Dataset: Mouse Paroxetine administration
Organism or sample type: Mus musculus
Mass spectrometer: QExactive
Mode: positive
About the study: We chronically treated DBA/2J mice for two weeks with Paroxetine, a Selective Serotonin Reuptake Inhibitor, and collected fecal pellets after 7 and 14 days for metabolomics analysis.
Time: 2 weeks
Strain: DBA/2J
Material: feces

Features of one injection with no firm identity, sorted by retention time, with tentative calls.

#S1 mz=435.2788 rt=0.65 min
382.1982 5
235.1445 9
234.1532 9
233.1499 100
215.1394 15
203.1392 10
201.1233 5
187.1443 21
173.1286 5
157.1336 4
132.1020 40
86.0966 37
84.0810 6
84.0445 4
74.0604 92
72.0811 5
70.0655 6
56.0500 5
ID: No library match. No confident formula. Low-mass fragments fit 86.0966 C5H12N+, 84.0810 C5H10N+, 74.0604 C3H8NO+, 70.0655 C4H8N+, 56.0500 C3H6N+. Commonly read as 86.0966 (leucine or isoleucine immonium), though other structures fit.

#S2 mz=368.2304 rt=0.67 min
368.2301 16 C17H30N5O4+ precursor
251.1504 11 C12H19N4O2+ (loss of C5H11NO2)
237.1350 39 C11H17N4O2+ (loss of C6H13NO2)
223.1556 17 C11H19N4O+ (loss of C6H11NO3)
210.1435 6
209.1399 54 C10H17N4O+ (loss of C7H13NO3)
182.0813 11 C9H12NO3+ (loss of C8H18N4O)
164.1185 16 C9H14N3+
141.0658 6 C6H9N2O2+
138.0662 10 C6H8N3O+
136.0759 10 C8H10NO+
130.0864 6 C6H12NO2+
111.0748 6
110.0714 100 C5H8N3+
86.0966 13 C5H12N+
84.0810 15 C5H10N+
72.0811 11 C4H10N+
70.0655 11 C4H8N+
ID: C17H30N5O4+; most likely C17H29N5O4 as [M+H]+. No structure assigned. Estimated probability 1.00.
Possible structures for C17H29N5O4 [M+H]+ (probability): CCC(C)C(NC(=O)C(NC(=O)C(N)Cc1cnc[nH]1)C(C)C)C(=O)O, p=0.17; CC(C)CC(NC(=O)C(NC(=O)C(N)Cc1cnc[nH]1)C(C)C)C(=O)O, p=0.06; none of these, p=0.77

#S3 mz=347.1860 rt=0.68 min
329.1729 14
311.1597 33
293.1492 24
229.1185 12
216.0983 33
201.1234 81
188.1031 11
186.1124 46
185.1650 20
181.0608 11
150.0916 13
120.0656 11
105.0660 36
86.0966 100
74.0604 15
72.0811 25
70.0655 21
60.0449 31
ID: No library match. No confident formula. Low-mass fragments fit 86.0966 C5H12N+, 74.0604 C3H8NO+, 72.0811 C4H10N+, 70.0655 C4H8N+, 60.0449 C2H6NO+. Commonly read as 86.0966 (leucine or isoleucine immonium), 70.0655 (proline immonium), though other structures fit.

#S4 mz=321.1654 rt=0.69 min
268.1371 16
267.1338 100 C13H19N2O4+ (loss of 3 H2O)
255.1337 14 C12H19N2O4+ (loss of CH6O3)
221.1288 72 C12H17N2O2+ (loss of CH8O5)
203.1210 19
189.0870 15 C7H13N2O4+ (loss of C6H12O3)
161.0922 14 C6H13N2O3+ (loss of C7H12O4)
153.0660 12 C7H9N2O2+ (loss of C6H16O5)
143.1180 14 C7H15N2O+ (loss of C6H10O6)
143.0817 14 C6H11N2O2+ (loss of C7H14O5)
132.1019 19 C6H14NO2+ (loss of C7H11NO5)
116.0707 26 C5H10NO2+
108.0445 20 C6H6NO+
104.0529 13
86.0966 45 C5H12N+
84.0809 13 C5H10N+
72.0811 21 C4H10N+
70.0655 16 C4H8N+
ID: C13H25N2O7+; most likely C13H24N2O7 as [M+H]+. No structure assigned. A better scan would help confirm this. Estimated probability 0.88.

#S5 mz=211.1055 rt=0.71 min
211.1056 90 C8H16N2NaO3+ precursor
166.0861 32
165.1021 12
156.0769 13
149.0599 100
143.1177 19 C7H15N2O+ (loss of CHNaO2)
126.0552 20 C6H8NO2+ (loss of C2H8NNaO)
120.0809 55
110.0715 26
110.0238 26 C5H4NO2+ (loss of C3H12NNaO)
105.0336 55 C7H5O+ (loss of CH11N2NaO2)
98.0210 15 C2H5NNaO2+ (loss of C6H11NO)
87.0441 22 C4H7O2+ (loss of C4H9N2NaO)
86.0965 62 C5H12N+ (loss of C3H4NNaO3)
84.0810 52 C5H10N+ (loss of C3H6NNaO3)
72.0812 13 C4H10N+ (loss of C4H6NNaO3)
70.0655 52 C4H8N+ (loss of C4H8NNaO3)
69.0702 28 C5H9+ (loss of C3H7N2NaO3)
ID: C8H16N2NaO3+; most likely C8H16N2O3 as [M+Na]+. No structure assigned. Class: Carboxylic acids and derivatives. Estimated probability 0.78.

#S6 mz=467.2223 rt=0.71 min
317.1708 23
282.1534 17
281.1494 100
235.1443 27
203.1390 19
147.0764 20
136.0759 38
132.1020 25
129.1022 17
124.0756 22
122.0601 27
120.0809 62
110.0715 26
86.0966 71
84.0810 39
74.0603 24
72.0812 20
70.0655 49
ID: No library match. No confident formula. Low-mass fragments fit 147.0764 C5H11N2O3+, 86.0966 C5H12N+, 84.0810 C5H10N+, 74.0603 C3H8NO+, 72.0812 C4H10N+, 70.0655 C4H8N+. Commonly read as 86.0966 (leucine or isoleucine immonium), 84.0810 (lysine or pipecolate immonium), 70.0655 (proline immonium), though other structures fit.

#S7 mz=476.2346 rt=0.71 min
231.0977 13 C9H15N2O5+
229.1539 9 C11H21N2O3+
229.1183 13 C10H17N2O4+
201.1234 16 C9H17N2O3+
185.1288 12 C9H17N2O2+
173.1288 12 C8H17N2O2+
159.0769 9 C6H11N2O3+
157.1338 17 C8H17N2O+
129.0658 10 C5H9N2O2+
118.0864 13 C5H12NO2+
102.0551 11 C4H8NO2+
101.0711 11 C4H9N2O+
86.0966 100 C5H12N+
84.0809 10 C5H10N+
84.0446 17 C4H6NO+
74.0603 18 C3H8NO+
72.0811 28 C4H10N+
70.0655 26 C4H8N+
ID: Tentative composition C19H34N5O9+. The call may need more than this one scan. Estimated probability 0.61.

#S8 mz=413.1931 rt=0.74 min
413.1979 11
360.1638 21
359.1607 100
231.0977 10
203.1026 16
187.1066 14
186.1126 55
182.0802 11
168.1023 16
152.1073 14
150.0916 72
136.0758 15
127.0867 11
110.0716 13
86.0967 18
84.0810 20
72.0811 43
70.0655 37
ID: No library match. Formula candidates: C19H29N2O8+ 0.32. Mass differences fit 3 H2O to 359.1607. Low-mass fragments fit 86.0967 C5H12N+, 84.0810 C5H10N+, 72.0811 C4H10N+, 70.0655 C4H8N+. Commonly read as 86.0967 (leucine or isoleucine immonium), 84.0810 (lysine or pipecolate immonium), 70.0655 (proline immonium), though other structures fit.

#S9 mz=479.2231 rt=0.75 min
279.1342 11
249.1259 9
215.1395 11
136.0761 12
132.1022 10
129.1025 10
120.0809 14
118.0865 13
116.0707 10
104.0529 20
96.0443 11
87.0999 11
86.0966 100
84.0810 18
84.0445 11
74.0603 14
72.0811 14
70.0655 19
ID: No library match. Formula candidates: C20H35N2O11+ 0.23. Low-mass fragments fit 118.0865 C5H12NO2+, 116.0707 C5H10NO2+, 86.0966 C5H12N+, 84.0810 C5H10N+, 84.0445 C4H6NO+, 74.0603 C3H8NO+, 72.0811 C4H10N+, 70.0655 C4H8N+. Commonly read as 86.0966 (leucine or isoleucine immonium), 84.0810 (lysine or pipecolate immonium), 70.0655 (proline immonium), though other structures fit.

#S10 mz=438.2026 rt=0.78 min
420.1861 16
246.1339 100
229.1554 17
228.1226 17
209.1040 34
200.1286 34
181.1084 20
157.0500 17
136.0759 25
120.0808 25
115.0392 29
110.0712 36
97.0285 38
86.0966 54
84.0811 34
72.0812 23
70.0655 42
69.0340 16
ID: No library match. Formula candidates: C24H28N3O5+ 0.49. Low-mass fragments fit 115.0392 C5H7O3+, 86.0966 C5H12N+, 84.0811 C5H10N+, 72.0812 C4H10N+, 70.0655 C4H8N+, 69.0340 C4H5O+. Commonly read as 86.0966 (leucine or isoleucine immonium), 84.0811 (lysine or pipecolate immonium), 70.0655 (proline immonium), though other structures fit.

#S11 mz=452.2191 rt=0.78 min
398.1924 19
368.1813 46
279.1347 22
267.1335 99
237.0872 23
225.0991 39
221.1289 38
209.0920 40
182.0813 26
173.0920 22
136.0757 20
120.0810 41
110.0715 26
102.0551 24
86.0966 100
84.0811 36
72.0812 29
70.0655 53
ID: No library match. Formula candidates: C25H30N3O5+ 0.14. Low-mass fragments fit 102.0551 C4H8NO2+, 86.0966 C5H12N+, 84.0811 C5H10N+, 72.0812 C4H10N+, 70.0655 C4H8N+. Commonly read as 86.0966 (leucine or isoleucine immonium), 84.0811 (lysine or pipecolate immonium), 70.0655 (proline immonium), though other structures fit.

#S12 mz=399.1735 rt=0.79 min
399.1705 31 C16H28N2NaO8+ precursor
363.1564 35
345.1446 18
315.1340 90
257.1129 23 C11H17N2O5+ (loss of C5H11NaO3)
237.1232 22 C12H17N2O3+ (loss of C4H11NaO5)
223.1560 25
198.0914 29 C13H12NO+
168.0655 25 C8H10NO3+
140.0685 21 C5H11NNaO2+
121.0842 39
120.0809 100
116.0708 24 C5H10NO2+
110.0714 66
86.0966 41 C5H12N+
84.0810 52 C5H10N+
72.0812 30 C4H10N+
70.0656 55 C4H8N+
ID: Tentative composition C16H28N2NaO8+. This ion alone may not settle the call. Estimated probability 0.67.

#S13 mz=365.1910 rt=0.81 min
329.1713 24 C15H25N2O6+ (loss of 2 H2O)
312.1630 17
311.1598 100 C15H23N2O5+ (loss of 3 H2O)
282.1529 20
281.1494 92 C14H21N2O4+ (loss of CH8O4)
265.1547 24 C14H21N2O3+ (loss of CH8O5)
251.1505 21 C11H23O6+ (loss of C4H6N2O2)
223.1559 18 C13H21NO2+•
185.0923 17 C8H13N2O3+ (loss of C7H16O5)
170.0814 18 C8H12NO3+ (loss of C7H17NO5)
167.1068 17 C10H15O2+ (loss of C5H14N2O6)
157.0975 31 C7H13N2O2+
132.1020 24 C6H14NO2+
122.0602 21 C7H8NO+
110.0714 28
86.0966 50 C5H12N+
84.0810 17 C5H10N+
70.0655 72 C4H8N+
ID: C15H29N2O8+; most likely C15H28N2O8 as [M+H]+. No structure assigned. Estimated probability 0.76.

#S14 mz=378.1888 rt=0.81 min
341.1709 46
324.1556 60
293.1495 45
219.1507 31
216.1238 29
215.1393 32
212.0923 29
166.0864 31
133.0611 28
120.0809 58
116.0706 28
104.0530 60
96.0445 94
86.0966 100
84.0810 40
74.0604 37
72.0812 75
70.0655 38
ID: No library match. No confident formula. Mass differences fit 3 H2O to 324.1556. Low-mass fragments fit 116.0706 C5H10NO2+, 86.0966 C5H12N+, 84.0810 C5H10N+, 74.0604 C3H8NO+, 72.0812 C4H10N+, 70.0655 C4H8N+. Commonly read as 86.0966 (leucine or isoleucine immonium), 84.0810 (lysine or pipecolate immonium), 70.0655 (proline immonium), though other structures fit.

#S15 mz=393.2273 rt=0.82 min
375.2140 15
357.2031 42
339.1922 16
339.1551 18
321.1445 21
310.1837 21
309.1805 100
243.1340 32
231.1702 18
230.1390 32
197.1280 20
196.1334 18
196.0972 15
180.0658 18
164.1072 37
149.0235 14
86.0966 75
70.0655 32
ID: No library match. No confident formula. Low-mass fragments fit 86.0966 C5H12N+, 70.0655 C4H8N+. Commonly read as 86.0966 (leucine or isoleucine immonium), 70.0655 (proline immonium), though other structures fit.

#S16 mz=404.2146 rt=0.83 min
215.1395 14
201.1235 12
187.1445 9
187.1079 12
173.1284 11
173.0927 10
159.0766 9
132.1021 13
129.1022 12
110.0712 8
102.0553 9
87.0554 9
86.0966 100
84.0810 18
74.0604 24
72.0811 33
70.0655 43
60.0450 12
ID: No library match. Formula candidates: C16H30N5O7+ 0.30. Low-mass fragments fit 102.0553 C4H8NO2+, 87.0554 C3H7N2O+, 86.0966 C5H12N+, 84.0810 C5H10N+, 74.0604 C3H8NO+, 72.0811 C4H10N+, 70.0655 C4H8N+, 60.0450 C2H6NO+. Commonly read as 86.0966 (leucine or isoleucine immonium), 84.0810 (lysine or pipecolate immonium), 70.0655 (proline immonium), though other structures fit.

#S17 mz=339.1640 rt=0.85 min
339.1643 100 C13H24N4NaO5+ precursor
227.0830 7
226.0802 98 C7H13N3NaO4+ (loss of C6H11NO)
224.0783 4
209.0540 4 C7H10N2NaO4+ (loss of C6H14N2O)
208.0695 5 C7H11N3NaO3+ (loss of C6H13NO2)
177.1024 22 C10H13N2O+ (loss of C3H11N2NaO4)
155.0429 15 C4H8N2NaO3+ (loss of C9H16N2O2)
136.0757 4
130.0864 6 C6H12NO2+
129.1024 7
120.0809 26
110.0715 5 C5H8N3+
86.0966 19 C5H12N+
84.0810 18 C5H10N+
84.0446 7 C4H6NO+
72.0811 11 C4H10N+
70.0655 10 C4H8N+
ID: C13H24N4NaO5+; most likely C13H24N4O5 as [M+Na]+. No structure assigned. Estimated probability 0.74.

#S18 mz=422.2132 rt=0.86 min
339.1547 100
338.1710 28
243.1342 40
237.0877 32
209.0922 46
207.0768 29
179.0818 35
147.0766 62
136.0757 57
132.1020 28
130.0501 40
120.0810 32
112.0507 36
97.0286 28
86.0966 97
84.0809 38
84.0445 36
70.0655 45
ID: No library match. No confident formula. Low-mass fragments fit 130.0501 C5H8NO3+, 86.0966 C5H12N+, 84.0809 C5H10N+, 84.0445 C4H6NO+, 70.0655 C4H8N+. Commonly read as 86.0966 (leucine or isoleucine immonium), 84.0809 (lysine or pipecolate immonium), 84.0445 (glutamate or glutamine fragment), though other structures fit.

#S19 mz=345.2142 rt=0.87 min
217.0822 74 C8H13N2O5+ (loss of C7H16N2)
216.0983 43 C8H14N3O4+ (loss of C7H15NO)
203.1392 18 C9H19N2O3+ (loss of C6H10N2O2)
198.0874 23 C8H12N3O3+ (loss of C7H17NO2)
189.0871 100 C7H13N2O4+ (loss of C8H16N2O)
186.1126 21 C9H16NO3+ (loss of C6H13N3O2)
171.0766 49 C7H11N2O3+ (loss of C8H18N2O2)
154.0500 30 C7H8NO3+ (loss of C8H21N3O2)
145.0609 27 C5H9N2O3+
144.0656 23 C6H10NO3+
132.1020 63 C6H14NO2+
126.0550 35 C6H8NO2+
118.0863 22 C5H12NO2+
86.0966 91 C5H12N+
84.0445 18 C4H6NO+
74.0604 46 C3H8NO+
72.0811 30 C4H10N+
60.0449 34 C2H6NO+
ID: C15H29N4O5+; most likely C15H28N4O5 as [M+H]+. No structure assigned. A better scan would help confirm this. Estimated probability 0.86.
Possible structures for C15H28N4O5 [M+H]+ (probability): Gln-Val-Val, CC(C)C(NC(=O)C(NC(=O)C(N)CCC(N)=O)C(C)C)C(=O)O, p=0.31; none of these, p=0.69

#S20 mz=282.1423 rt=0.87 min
282.1422 100 C11H21N3NaO4+ precursor
268.1294 7
169.0585 64 C5H10N2NaO3+ (loss of C6H11NO)
150.0585 11
147.1132 8 C6H15N2O2+ (loss of C5H6NNaO2)
136.0759 8 C8H10NO+ (loss of C3H11N2NaO3)
133.0858 7 C6H13O3+ (loss of C5H8N3NaO)
130.0865 8 C6H12NO2+ (loss of C5H9N2NaO2)
129.1023 7
120.0808 16
104.0529 48
89.0598 13 C4H9O2+ (loss of C7H12N3NaO2)
86.0966 26 C5H12N+ (loss of C6H9N2NaO4)
84.0809 25 C5H10N+ (loss of C6H11N2NaO4)
74.0603 7 C3H8NO+
72.0811 16 C4H10N+
70.0655 16 C4H8N+
56.0500 23 C3H6N+
ID: C11H21N3NaO4+; most likely C11H21N3O4 as [M+Na]+. No structure assigned. Estimated probability 0.78.

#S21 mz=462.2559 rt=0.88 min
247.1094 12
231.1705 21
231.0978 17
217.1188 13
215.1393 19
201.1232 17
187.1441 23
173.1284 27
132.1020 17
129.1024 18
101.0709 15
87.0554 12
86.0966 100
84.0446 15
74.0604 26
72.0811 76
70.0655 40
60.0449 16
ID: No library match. No confident formula. Low-mass fragments fit 101.0709 C4H9N2O+, 87.0554 C3H7N2O+, 86.0966 C5H12N+, 84.0446 C4H6NO+, 74.0604 C3H8NO+, 72.0811 C4H10N+, 70.0655 C4H8N+, 60.0449 C2H6NO+. Commonly read as 86.0966 (leucine or isoleucine immonium), 84.0446 (glutamate or glutamine fragment), 70.0655 (proline immonium), though other structures fit.

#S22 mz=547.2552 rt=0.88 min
271.1407 10
237.1348 58
229.1552 9 C11H21N2O3+
209.1400 80 C10H17N4O+
201.1233 14 C9H17N2O3+
164.1183 30 C9H14N3+
147.0768 9 C5H11N2O3+
138.0664 9 C6H8N3O+
129.1024 15
110.0714 100 C5H8N3+
102.0550 12 C4H8NO2+
101.0710 9 C4H9N2O+
87.0553 23 C3H7N2O+
86.0965 39 C5H12N+
84.0810 9 C5H10N+
84.0445 11 C4H6NO+
72.0811 28 C4H10N+
70.0655 23 C4H8N+
ID: C25H35N6O8+; most likely C25H34N6O8 as [M+H]+. No structure assigned. A better scan would help confirm this. Estimated probability 0.78.
Possible structures for C25H34N6O8 [M+H]+ (probability): CC(C)C(NC(=O)C(N)Cc1cnc[nH]1)C(=O)NC(CCC(=O)O)C(=O)NC(Cc1ccc(O)cc1)C(=O)O (in silico), p=0.11; none of these, p=0.89

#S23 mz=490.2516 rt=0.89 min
261.1429 9
231.1711 18 C11H23N2O3+
231.0980 14 C9H15N2O5+
215.1391 14 C10H19N2O3+
203.1025 11 C8H15N2O4+
201.1235 9 C9H17N2O3+
173.1289 10 C8H17N2O2+
132.1020 16 C6H14NO2+
129.1023 13
129.0661 14 C5H9N2O2+
102.0551 12 C4H8NO2+
101.0710 12 C4H9N2O+
87.0555 11 C3H7N2O+
86.0966 100 C5H12N+
84.0810 25 C5H10N+
84.0445 16 C4H6NO+
72.0811 52 C4H10N+
70.0655 34 C4H8N+
ID: C20H36N5O9+; most likely C20H35N5O9 as [M+H]+. No structure assigned. A better scan would help confirm this. Estimated probability 0.79.

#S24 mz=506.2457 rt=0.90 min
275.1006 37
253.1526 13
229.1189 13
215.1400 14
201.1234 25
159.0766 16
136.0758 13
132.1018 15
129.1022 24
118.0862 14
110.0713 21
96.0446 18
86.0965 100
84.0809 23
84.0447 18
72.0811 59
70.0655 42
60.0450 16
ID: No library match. No confident formula. Low-mass fragments fit 118.0862 C5H12NO2+, 86.0965 C5H12N+, 84.0809 C5H10N+, 84.0447 C4H6NO+, 72.0811 C4H10N+, 70.0655 C4H8N+, 60.0450 C2H6NO+. Commonly read as 86.0965 (leucine or isoleucine immonium), 84.0809 (lysine or pipecolate immonium), 84.0447 (glutamate or glutamine fragment), though other structures fit.

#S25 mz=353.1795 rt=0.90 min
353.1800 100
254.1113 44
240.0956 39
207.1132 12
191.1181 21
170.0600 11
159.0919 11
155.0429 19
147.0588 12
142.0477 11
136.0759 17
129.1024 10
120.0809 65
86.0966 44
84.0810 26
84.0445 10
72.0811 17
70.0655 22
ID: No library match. Formula candidates: C14H26N4NaO5+ 0.11. Low-mass fragments fit 159.0919 C10H11N2+, 86.0966 C5H12N+, 84.0810 C5H10N+, 84.0445 C4H6NO+, 72.0811 C4H10N+, 70.0655 C4H8N+. Commonly read as 159.0919 (tryptophan immonium), 86.0966 (leucine or isoleucine immonium), 84.0810 (lysine or pipecolate immonium), though other structures fit.
